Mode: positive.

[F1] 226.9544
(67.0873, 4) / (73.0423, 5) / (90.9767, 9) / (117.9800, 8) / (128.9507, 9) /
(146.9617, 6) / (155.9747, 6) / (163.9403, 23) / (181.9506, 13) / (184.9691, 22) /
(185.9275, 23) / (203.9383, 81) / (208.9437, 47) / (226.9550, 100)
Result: Reads as inorganic or metal-containing ion. Confidence 0.80. Observed at 0.2 min.

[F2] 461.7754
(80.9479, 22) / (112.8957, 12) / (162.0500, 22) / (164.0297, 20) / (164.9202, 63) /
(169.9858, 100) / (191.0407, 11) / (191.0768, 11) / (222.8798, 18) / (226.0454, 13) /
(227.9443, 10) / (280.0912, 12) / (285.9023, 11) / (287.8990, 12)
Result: Reads as inorganic or metal-containing ion. Confidence 0.80. Observed at 0.3 min.

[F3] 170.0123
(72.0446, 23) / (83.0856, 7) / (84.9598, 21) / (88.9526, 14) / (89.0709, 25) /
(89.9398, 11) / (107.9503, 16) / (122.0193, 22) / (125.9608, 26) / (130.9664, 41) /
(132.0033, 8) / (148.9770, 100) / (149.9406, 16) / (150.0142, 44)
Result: Low-mass fragments fit 72.0446 C3H6NO+. Observed at 1.6 min.

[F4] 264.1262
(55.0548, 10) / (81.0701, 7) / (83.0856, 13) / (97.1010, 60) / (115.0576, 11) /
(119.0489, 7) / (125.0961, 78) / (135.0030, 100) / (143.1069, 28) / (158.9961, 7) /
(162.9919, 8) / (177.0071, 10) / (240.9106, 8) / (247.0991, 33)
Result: Composition C11H22NO4S+; not identified further. Confidence 0.99. Observed at 3.1 min.
Annotated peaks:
55.0548 C4H7+
81.0701 C6H9+
83.0856 C6H11+
97.1010 C7H13+
115.0576 C6H11S+
119.0489 C8H7O+
125.0961 C8H13O+
143.1069 C8H15O2+
247.0991 C11H19O4S+ loss of NH3

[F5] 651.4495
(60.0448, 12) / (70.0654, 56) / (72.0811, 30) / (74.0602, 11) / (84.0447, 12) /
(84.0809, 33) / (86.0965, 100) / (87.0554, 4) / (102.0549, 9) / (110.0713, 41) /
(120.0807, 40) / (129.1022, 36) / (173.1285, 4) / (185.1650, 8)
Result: Low-mass fragments fit 129.1022 C6H13N2O+, 120.0807 C8H10N+, 110.0713 C5H8N3+, 102.0549 C4H8NO2+, 86.0965 C5H12N+, 84.0809 C5H10N+, 84.0447 C4H6NO+, 74.0602 C3H8NO+, 72.0811 C4H10N+, 70.0654 C4H8N+, 60.0448 C2H6NO+. Possible markers: 120.0807 (phenylalanine immonium), 110.0713 (histidine immonium), 86.0965 (leucine or isoleucine immonium). Observed at 4.4 min.

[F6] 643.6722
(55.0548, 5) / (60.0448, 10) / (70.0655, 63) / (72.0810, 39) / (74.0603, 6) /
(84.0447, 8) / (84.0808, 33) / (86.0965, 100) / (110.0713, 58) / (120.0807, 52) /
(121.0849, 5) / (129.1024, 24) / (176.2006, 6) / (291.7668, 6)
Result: Low-mass fragments fit 129.1024 C6H13N2O+, 120.0807 C8H10N+, 110.0713 C5H8N3+, 86.0965 C5H12N+, 84.0808 C5H10N+, 84.0447 C4H6NO+, 74.0603 C3H8NO+, 72.0810 C4H10N+, 70.0655 C4H8N+, 60.0448 C2H6NO+, 55.0548 C4H7+. Possible markers: 120.0807 (phenylalanine immonium), 110.0713 (histidine immonium), 86.0965 (leucine or isoleucine immonium). Observed at 4.4 min.

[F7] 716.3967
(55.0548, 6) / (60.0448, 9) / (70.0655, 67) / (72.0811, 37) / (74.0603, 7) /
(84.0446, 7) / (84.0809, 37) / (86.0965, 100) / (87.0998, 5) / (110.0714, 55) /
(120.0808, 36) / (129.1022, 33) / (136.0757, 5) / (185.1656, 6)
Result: Low-mass fragments fit 136.0757 C8H10NO+, 129.1022 C6H13N2O+, 120.0808 C8H10N+, 110.0714 C5H8N3+, 86.0965 C5H12N+, 84.0809 C5H10N+, 84.0446 C4H6NO+, 74.0603 C3H8NO+, 72.0811 C4H10N+, 70.0655 C4H8N+, 60.0448 C2H6NO+, 55.0548 C4H7+. Possible markers: 120.0808 (phenylalanine immonium), 110.0714 (histidine immonium), 86.0965 (leucine or isoleucine immonium). Observed at 4.4 min.

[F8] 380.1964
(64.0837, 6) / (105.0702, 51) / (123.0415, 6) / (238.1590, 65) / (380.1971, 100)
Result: Likely formula C22H25N3O3 ([M+H]+, ion C22H26N3O3+). Confidence 0.76. Observed at 4.5 min.
Annotated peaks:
105.0702 C8H9+
238.1590 C17H20N+
380.1971 C22H26N3O3+ (precursor)
